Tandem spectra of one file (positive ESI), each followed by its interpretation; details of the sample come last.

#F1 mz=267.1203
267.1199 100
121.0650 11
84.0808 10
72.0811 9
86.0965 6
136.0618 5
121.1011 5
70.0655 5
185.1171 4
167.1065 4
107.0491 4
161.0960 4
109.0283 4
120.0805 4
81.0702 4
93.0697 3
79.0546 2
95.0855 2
Low-mass fragments fit 121.1011 C9H13+, 120.0805 C8H10N+, 95.0855 C7H11+, 93.0697 C7H9+, 86.0965 C5H12N+, 84.0808 C5H10N+, 81.0702 C6H9+, 79.0546 C6H7+, 72.0811 C4H10N+, 70.0655 C4H8N+. Formula: undetermined. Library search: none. tR 2.2 min.

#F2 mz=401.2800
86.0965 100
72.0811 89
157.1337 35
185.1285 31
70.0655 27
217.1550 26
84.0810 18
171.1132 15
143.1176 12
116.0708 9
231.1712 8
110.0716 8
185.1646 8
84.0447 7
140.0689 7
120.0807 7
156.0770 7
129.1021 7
Formula candidates: C24H37N2O3+, score 0.62. If right, neutral C24H36N2O3, [M+H]+. Assuming C24H37N2O3+: fragment formulas: 231.1712 C11H23N2O3+, 217.1550 C10H21N2O3+, 185.1646 C10H21N2O+, 185.1285 C9H17N2O2+, 171.1132 C8H15N2O2+, 157.1337 C8H17N2O+, 143.1176 C7H15N2O+, 129.1021 C6H13N2O+, 120.0807 C8H10N+, 116.0708 C5H10NO2+, 86.0965 C5H12N+, 84.0810 C5H10N+, 84.0447 C4H6NO+, 72.0811 C4H10N+, 70.0655 C4H8N+. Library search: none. tR 2.2 min.

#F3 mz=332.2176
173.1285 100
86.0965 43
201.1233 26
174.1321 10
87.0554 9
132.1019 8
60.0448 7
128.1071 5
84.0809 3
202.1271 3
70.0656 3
Tentatively Ser-Ile-Leu, CCC(C)C(NC(=O)C(N)CO)C(=O)NC(CC(C)C)C(=O)O or a related isomer (C15H29N3O5, [M+H]+). Likely class: Carboxylic acids and derivatives. (p = 0.51). tR 2.2 min.
Candidates for C15H29N3O5 [M+H]+, with the chance of each: Ser-Ile-Ile, CCC(C)C(NC(=O)C(NC(=O)C(N)CO)C(C)CC)C(=O)O: 16%; Ser-Ile-Leu, CCC(C)C(NC(=O)C(N)CO)C(=O)NC(CC(C)C)C(=O)O: 10%; Ser-Leu-Leu, CC(C)CC(NC(=O)C(CC(C)C)NC(=O)C(N)CO)C(=O)O: 4%; Ser-Leu-Ile, CCC(C)C(NC(=O)C(CC(C)C)NC(=O)C(N)CO)C(=O)O: 4%; other: 66%
Fragment ions: 60.0448 C2H6NO+; 86.0965 C5H12N+; 87.0554 C3H7N2O+; 128.1071 C7H14NO+; 132.1019 C6H14NO2+; 173.1285 C8H17N2O2+; 201.1233 C9H17N2O3+

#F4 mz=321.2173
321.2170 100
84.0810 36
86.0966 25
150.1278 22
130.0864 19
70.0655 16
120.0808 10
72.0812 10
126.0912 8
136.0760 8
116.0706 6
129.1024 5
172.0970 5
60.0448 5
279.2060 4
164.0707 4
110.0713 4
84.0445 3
C18H29N2O3+; most likely C18H28N2O3 as [M+H]+. No structure assigned. (p = 0.71). tR 2.2 min.
Fragment ions: 60.0448 C2H6NO+; 70.0655 C4H8N+; 72.0812 C4H10N+; 84.0445 C4H6NO+; 84.0810 C5H10N+; 86.0966 C5H12N+; 116.0706 C5H10NO2+; 120.0808 C8H10N+; 126.0912 C7H12NO+; 129.1024 C6H13N2O+; 130.0864 C6H12NO2+; 136.0760 C8H10NO+; 150.1278 C10H16N+; 164.0707 C9H10NO2+; 172.0970 C8H14NO3+; 279.2060 C16H27N2O2+ (C2H2O lost); 321.2170 precursor

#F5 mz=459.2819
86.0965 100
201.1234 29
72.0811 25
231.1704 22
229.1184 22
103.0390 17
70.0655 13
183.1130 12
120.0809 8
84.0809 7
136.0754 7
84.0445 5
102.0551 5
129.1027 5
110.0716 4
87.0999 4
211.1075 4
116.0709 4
Best ion formula, uncertain: C21H39N4O7+. (p = 0.70). tR 2.2 min.
Fragment ions: 70.0655 C4H8N+; 72.0811 C4H10N+; 84.0445 C4H6NO+; 84.0809 C5H10N+; 86.0965 C5H12N+; 102.0551 C4H8NO2+; 103.0390 C4H7O3+; 110.0716 C5H8N3+; 116.0709 C5H10NO2+; 120.0809 C8H10N+; 129.1027 C6H13N2O+; 136.0754 C8H10NO+; 183.1130 C9H15N2O2+; 201.1234 C9H17N2O3+; 211.1075 C10H15N2O3+; 229.1184 C10H17N2O4+; 231.1704 C11H23N2O3+

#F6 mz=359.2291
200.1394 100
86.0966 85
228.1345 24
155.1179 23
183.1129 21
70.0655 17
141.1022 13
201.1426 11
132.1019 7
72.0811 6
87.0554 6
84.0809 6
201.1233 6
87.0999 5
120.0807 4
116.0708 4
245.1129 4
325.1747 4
Tentatively Asn-Leu-Ile, CCC(C)C(NC(=O)C(CC(C)C)NC(=O)C(N)CC(N)=O)C(=O)O or a related isomer (C16H30N4O5, [M+H]+). Likely class: Polypeptides. (p = 0.52). tR 2.1 min.
Fragment ions: 70.0655 C4H8N+; 72.0811 C4H10N+; 84.0809 C5H10N+; 86.0966 C5H12N+; 87.0554 C3H7N2O+; 116.0708 C5H10NO2+; 120.0807 C8H10N+; 132.1019 C6H14NO2+; 141.1022 C7H13N2O+; 155.1179 C8H15N2O+; 183.1129 C9H15N2O2+; 200.1394 C9H18N3O2+; 201.1233 C9H17N2O3+; 228.1345 C10H18N3O3+

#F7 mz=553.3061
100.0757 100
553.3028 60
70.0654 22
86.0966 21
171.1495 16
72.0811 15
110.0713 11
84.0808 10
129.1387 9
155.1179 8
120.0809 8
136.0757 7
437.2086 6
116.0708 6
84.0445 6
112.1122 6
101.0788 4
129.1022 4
Low-mass fragments fit 129.1387 C7H17N2+, 120.0809 C8H10N+, 116.0708 C5H10NO2+, 112.1122 C7H14N+, 86.0966 C5H12N+, 84.0808 C5H10N+, 84.0445 C4H6NO+, 72.0811 C4H10N+, 70.0654 C4H8N+. Formula: undetermined. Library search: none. tR 2.2 min.

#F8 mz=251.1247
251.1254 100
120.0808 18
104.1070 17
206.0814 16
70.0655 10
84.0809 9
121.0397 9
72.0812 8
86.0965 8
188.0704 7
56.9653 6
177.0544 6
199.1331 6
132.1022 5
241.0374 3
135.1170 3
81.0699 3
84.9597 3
Low-mass fragments fit 135.1170 C10H15+, 104.1070 C5H14NO+, 86.0965 C5H12N+, 84.0809 C5H10N+, 81.0699 C6H9+, 72.0812 C4H10N+, 70.0655 C4H8N+. Formula: undetermined. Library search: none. tR 2.2 min.

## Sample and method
Organism: Mus musculus
MS platform: Q Exactive
Preparation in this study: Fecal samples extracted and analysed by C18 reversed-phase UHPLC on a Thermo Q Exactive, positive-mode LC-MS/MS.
This injection: method: C18 RP UHPLC, Q Exactive, positive mode; medium: regular chow diet; latitude and longitude as deposited: 42.06 N, 87.67 W; time: day 2 of sleep disruption; treatment: sleep disruption; material: feces; strain: C57BL/6N
Title: ONR MouseStudy
